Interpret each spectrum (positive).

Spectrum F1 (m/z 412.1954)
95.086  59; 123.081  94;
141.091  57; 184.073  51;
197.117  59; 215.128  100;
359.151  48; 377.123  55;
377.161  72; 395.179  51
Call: Formula candidates: C20H30NO8+, score 0.18. Fragments with one fitting formula: 141.091 C8H13O2+, 123.081 C8H11O+, 95.086 C7H11+. Eluted at 1.1 min.

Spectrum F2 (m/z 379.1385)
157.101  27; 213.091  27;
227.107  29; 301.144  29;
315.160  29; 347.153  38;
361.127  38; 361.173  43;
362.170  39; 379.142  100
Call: Ion formula probably C19H23O8+. Eluted at 1.1 min.
Assigned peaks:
- 157.101: C12H13+
- 213.091: C14H13O2+ (loss of C5H10O6)
- 227.107: C15H15O2+ (loss of C4H8O6)
- 301.144: C18H21O4+ (loss of CH2O4)
- 379.142: C19H23O8+ (precursor)

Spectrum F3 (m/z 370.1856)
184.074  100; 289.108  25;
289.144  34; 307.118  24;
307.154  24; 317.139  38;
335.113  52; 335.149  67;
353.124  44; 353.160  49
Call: Mass differences fit NH3 to 353.160, H2O + NH3 to 335.149. Eluted at 1.1 min.

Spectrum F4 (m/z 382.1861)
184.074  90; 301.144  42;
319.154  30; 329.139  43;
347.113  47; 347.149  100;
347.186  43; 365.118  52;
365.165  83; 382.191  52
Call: Mass differences fit H2O + NH3 to 347.149. Eluted at 1.1 min.

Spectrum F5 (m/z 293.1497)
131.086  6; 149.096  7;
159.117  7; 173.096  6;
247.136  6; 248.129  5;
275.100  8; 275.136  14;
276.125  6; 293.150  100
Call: Ion formula probably C15H21N2O4+. A better scan would help confirm this. Eluted at 1.1 min.
Assigned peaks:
- 131.086: C10H11+ (loss of C5H10N2O4)
- 149.096: C10H13O+ (loss of C5H8N2O3)
- 159.117: C12H15+ (loss of C3H6N2O4)
- 173.096: C12H13O+ (loss of C3H8N2O3)
- 248.129: C14H18NO3+ (loss of CH3NO)
- 293.150: C15H21N2O4+ (precursor)

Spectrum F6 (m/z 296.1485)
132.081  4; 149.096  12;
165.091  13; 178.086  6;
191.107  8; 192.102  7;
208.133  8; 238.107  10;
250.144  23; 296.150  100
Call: Likely formula C15H21NO5 ([M+H]+, ion C15H22NO5+). Eluted at 1.1 min.
Assigned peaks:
- 132.081: C9H10N+ (loss of C6H12O5)
- 149.096: C10H13O+ (loss of C5H9NO4)
- 165.091: C10H13O2+ (loss of C5H9NO3)
- 178.086: C10H12NO2+ (loss of C5H10O3)
- 191.107: C12H15O2+ (loss of C3H7NO3)
- 192.102: C11H14NO2+ (loss of C4H8O3)
- 208.133: C12H18NO2+ (loss of C3H4O3)
- 238.107: C12H16NO4+ (loss of C3H6O)
- 250.144: C14H20NO3+ (loss of CH2O2)
- 296.150: C15H22NO5+ (precursor)

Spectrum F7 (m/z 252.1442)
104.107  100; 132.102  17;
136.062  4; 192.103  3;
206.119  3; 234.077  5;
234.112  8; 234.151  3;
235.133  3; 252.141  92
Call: Formula candidates: C10H22NO6+, score 0.66. Fragments with one fitting formula: 132.102 C6H14NO2+, 104.107 C5H14NO+. Commonly read as 104.107 (choline), though other structures fit. Eluted at 1.2 min.

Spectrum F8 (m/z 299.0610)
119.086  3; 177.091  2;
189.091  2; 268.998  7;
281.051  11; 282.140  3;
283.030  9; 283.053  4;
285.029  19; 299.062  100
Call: Mass differences fit H2O to 281.051. Eluted at 1.2 min.

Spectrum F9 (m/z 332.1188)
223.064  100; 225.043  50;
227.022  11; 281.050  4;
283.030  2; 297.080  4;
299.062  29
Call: Likely siloxane background ion. Eluted at 1.2 min.

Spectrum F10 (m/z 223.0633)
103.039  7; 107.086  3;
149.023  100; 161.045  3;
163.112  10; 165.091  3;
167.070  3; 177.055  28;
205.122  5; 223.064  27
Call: Fragments with one fitting formula: 103.039 C4H7O3+. Eluted at 1.2 min.

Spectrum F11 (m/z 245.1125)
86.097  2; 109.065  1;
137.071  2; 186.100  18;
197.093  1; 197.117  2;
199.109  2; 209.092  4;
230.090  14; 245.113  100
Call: Likely Palythine, COC1=C(NCC(=O)O)CC(O)(CO)CC1=N (C10H16N2O5, [M+H]+). Eluted at 1.2 min.
Ranked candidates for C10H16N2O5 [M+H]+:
- Palythine, COC1=C(NCC(=O)O)CC(O)(CO)CC1=N, p=0.73
- not listed, p=0.27
Assigned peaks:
- 86.097: C5H12N+ (loss of C5H5NO5)
- 109.065: C7H9O+ (loss of C3H8N2O4)
- 137.071: C7H9N2O+ (loss of C3H8O4)
- 197.093: C9H13N2O3+ (loss of CH4O2)
- 209.092: C10H13N2O3+ (loss of 2 H2O)
- 230.090: C9H14N2O5+•
- 245.113: C10H17N2O5+ (precursor)

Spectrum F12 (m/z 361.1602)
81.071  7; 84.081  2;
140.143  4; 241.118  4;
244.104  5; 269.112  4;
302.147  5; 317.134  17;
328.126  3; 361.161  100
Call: Likely formula C15H24N2O8 ([M+H]+, ion C15H25N2O8+). Eluted at 1.4 min.
Assigned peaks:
- 81.071: C6H9+
- 84.081: C5H10N+
- 140.143: C9H18N+
- 241.118: C11H17N2O4+ (loss of C4H8O4)
- 317.134: C13H21N2O7+ (loss of C2H4O)
- 328.126: C14H20N2O7+•
- 361.161: C15H25N2O8+ (precursor)

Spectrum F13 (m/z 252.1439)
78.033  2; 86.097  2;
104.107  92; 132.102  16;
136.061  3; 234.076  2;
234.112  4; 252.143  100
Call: Formula candidates: C10H22NO6+, score 0.88. Fragments with one fitting formula: 132.102 C6H14NO2+, 104.107 C5H14NO+. Commonly read as 104.107 (choline), though other structures fit. Eluted at 2.5 min.

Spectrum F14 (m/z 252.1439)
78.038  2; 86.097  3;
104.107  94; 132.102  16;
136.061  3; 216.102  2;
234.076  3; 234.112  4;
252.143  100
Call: Likely formula C10H22NO6 ([M]+, ion C10H22NO6+). Eluted at 3.2 min.
Ranked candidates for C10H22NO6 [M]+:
- C[N+](C)(C)CCOC(=O)C(O)C(O)C(O)CO (in silico), p=0.20
- not listed, p=0.80
Assigned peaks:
- 104.107: C5H14NO+ (loss of C5H8O5)
- 132.102: C6H14NO2+ (loss of C4H8O4)
- 252.143: C10H22NO6+ (precursor)

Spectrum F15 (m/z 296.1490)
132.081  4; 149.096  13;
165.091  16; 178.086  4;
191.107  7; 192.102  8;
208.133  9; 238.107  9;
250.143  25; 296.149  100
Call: Likely formula C15H21NO5 ([M+H]+, ion C15H22NO5+). Eluted at 3.4 min.
Assigned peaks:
- 132.081: C9H10N+ (loss of C6H12O5)
- 149.096: C10H13O+ (loss of C5H9NO4)
- 165.091: C10H13O2+ (loss of C5H9NO3)
- 178.086: C10H12NO2+ (loss of C5H10O3)
- 191.107: C12H15O2+ (loss of C3H7NO3)
- 192.102: C11H14NO2+ (loss of C4H8O3)
- 296.149: C15H22NO5+ (precursor)

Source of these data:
Source given for the study: environmental samples
Mass spectrometer: Q Exactive
Preparation in this study: Solid-phase extracted (PPL) seawater DOM; native spray infusion with or without metal mix (Fe) addition; Q Exactive.
Setting: California Current Ecosystem surface seawater
Material: surface seawater DOM (PPL extract)
Treatment: no metal added
Method: native electrospray, Q Exactive
Title: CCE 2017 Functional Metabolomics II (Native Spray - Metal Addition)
